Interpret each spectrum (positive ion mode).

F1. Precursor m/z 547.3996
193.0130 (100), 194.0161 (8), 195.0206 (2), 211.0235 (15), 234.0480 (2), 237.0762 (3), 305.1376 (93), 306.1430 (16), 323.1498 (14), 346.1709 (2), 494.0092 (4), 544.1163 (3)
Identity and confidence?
Likely formula C33H54O6 ([M+H]+, ion C33H55O6+). Likely class: Benzene and substituted derivatives. Confidence 0.97. Observed at 560 s.
Structure candidates for C33H54O6 [M+H]+, most likely first: 0.27 Tris(2-ethylhexyl)trimellitate, CCCCC(CC)COC(=O)c1ccc(C(=O)OCC(CC)CCCC)c(C(=O)OCC(CC)CCCC)c1; 0.19 trioctyl benzene-1,2,4-tricarboxylate, CCCCCCCCOC(=O)c1ccc(C(=O)OCCCCCCCC)c(C(=O)OCCCCCCCC)c1; 0.05 tris(6-methylheptyl) benzene-1,2,4-tricarboxylate, CC(C)CCCCCOC(=O)c1ccc(C(=O)OCCCCCC(C)C)c(C(=O)OCCCCCC(C)C)c1; 0.04 trioctan-2-yl benzene-1,2,4-tricarboxylate, CCCCCCC(C)OC(=O)c1ccc(C(=O)OC(C)CCCCCC)c(C(=O)OC(C)CCCCCC)c1; 0.45 not listed

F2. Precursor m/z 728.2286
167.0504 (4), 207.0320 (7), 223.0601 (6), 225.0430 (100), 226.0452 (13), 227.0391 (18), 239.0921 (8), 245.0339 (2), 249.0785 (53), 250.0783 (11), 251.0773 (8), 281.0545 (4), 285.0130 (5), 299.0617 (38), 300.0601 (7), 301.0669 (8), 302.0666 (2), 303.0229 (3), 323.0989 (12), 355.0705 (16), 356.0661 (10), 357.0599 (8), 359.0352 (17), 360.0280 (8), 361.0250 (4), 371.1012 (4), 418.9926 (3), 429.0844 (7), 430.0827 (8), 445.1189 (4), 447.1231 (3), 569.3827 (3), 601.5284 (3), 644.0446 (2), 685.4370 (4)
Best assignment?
Reads as siloxane background ion. Confidence 0.95. Observed at 561 s.

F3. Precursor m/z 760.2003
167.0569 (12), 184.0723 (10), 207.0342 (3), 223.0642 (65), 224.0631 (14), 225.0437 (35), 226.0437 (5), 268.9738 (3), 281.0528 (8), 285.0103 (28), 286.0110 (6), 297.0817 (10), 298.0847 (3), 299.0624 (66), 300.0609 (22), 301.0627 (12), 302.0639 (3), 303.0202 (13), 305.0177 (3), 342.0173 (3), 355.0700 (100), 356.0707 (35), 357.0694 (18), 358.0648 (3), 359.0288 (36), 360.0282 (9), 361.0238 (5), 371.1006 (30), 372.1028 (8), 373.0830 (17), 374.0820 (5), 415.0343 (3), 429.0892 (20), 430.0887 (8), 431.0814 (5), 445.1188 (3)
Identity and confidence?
Reads as siloxane background ion. Confidence 0.95. Observed at 564 s.

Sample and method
Acquired on: maXis
Run details: method: positive ESI, C18, maXis qTOF; run type: blank
Study: BileAcid - AnimalExtracts 88 positive
